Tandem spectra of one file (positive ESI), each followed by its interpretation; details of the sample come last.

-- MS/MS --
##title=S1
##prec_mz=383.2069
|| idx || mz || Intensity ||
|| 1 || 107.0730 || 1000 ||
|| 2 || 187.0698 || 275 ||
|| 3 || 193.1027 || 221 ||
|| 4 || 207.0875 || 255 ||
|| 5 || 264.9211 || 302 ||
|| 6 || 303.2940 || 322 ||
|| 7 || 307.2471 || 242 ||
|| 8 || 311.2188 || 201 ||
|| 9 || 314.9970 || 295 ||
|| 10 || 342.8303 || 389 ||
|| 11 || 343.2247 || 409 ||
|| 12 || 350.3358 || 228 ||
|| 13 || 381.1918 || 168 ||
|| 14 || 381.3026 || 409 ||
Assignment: Ion formula probably C18H32NaO7+. This ion alone may not settle the call. Much of the strong signal is not assigned to this ion. Retention 7.0 min.

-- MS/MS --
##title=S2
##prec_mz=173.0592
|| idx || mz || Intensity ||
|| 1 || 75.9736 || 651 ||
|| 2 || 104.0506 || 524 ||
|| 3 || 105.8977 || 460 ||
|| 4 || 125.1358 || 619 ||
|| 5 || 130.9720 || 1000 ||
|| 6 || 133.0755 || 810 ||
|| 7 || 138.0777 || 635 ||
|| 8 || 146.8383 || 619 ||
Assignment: Ion formula probably C11H9O2+. Retention 9.1 min.

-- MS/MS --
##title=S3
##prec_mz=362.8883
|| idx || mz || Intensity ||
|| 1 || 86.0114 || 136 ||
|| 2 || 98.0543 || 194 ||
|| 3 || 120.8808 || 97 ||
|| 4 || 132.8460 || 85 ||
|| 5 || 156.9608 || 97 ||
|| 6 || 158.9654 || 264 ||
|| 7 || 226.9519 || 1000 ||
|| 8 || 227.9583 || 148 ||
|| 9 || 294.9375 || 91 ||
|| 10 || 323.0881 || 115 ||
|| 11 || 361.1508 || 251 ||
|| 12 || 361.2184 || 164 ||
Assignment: Reads as inorganic or metal-containing ion. Confidence 0.65. Retention 9.3 min.

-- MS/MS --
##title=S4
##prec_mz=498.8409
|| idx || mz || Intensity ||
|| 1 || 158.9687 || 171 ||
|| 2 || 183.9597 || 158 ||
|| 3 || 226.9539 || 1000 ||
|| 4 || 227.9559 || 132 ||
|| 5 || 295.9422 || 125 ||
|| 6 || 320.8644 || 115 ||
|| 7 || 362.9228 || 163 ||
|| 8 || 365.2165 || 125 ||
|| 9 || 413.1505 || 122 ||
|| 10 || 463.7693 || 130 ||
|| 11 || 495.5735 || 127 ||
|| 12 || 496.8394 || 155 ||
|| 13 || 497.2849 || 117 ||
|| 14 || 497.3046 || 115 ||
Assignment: Reads as inorganic or metal-containing ion. Confidence 0.65. Retention 9.6 min.

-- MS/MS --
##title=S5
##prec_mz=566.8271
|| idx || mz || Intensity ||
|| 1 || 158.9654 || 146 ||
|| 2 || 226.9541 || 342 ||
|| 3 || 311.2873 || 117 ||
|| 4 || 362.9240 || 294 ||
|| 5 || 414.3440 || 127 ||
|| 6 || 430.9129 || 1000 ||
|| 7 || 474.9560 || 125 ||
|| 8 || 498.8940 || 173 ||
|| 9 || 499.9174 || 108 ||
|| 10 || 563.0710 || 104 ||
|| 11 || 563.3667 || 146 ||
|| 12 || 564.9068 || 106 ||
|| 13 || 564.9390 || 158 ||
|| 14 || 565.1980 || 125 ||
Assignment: Reads as inorganic or metal-containing ion. Confidence 0.65. Retention 9.7 min.

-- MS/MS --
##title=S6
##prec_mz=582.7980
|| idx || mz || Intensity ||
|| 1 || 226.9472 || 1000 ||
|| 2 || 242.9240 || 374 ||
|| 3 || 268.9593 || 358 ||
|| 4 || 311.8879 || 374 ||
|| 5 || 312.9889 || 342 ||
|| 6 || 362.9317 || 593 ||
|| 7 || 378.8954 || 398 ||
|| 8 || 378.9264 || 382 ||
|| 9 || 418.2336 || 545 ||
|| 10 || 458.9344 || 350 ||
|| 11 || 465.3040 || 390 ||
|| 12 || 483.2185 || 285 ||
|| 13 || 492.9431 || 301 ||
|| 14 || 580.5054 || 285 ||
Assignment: Reads as inorganic or metal-containing ion. Confidence 0.65. Retention 10.1 min.

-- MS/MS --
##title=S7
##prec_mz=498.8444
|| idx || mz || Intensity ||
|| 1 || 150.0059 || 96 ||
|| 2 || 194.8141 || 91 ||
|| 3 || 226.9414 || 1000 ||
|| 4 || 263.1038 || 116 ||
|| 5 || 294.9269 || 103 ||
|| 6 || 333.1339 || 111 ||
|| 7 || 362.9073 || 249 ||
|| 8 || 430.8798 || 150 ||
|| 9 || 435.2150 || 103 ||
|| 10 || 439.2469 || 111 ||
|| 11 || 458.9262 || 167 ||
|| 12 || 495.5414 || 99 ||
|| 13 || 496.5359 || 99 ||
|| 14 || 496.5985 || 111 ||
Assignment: Reads as inorganic or metal-containing ion. Confidence 0.65. Retention 10.1 min.

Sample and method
Sample origin: Homo sapiens
Instrument: maXis
Extract: ethanol-water (1:1)
Method: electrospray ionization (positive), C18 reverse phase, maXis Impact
Material: skin swab
Clinical group: healthy
Data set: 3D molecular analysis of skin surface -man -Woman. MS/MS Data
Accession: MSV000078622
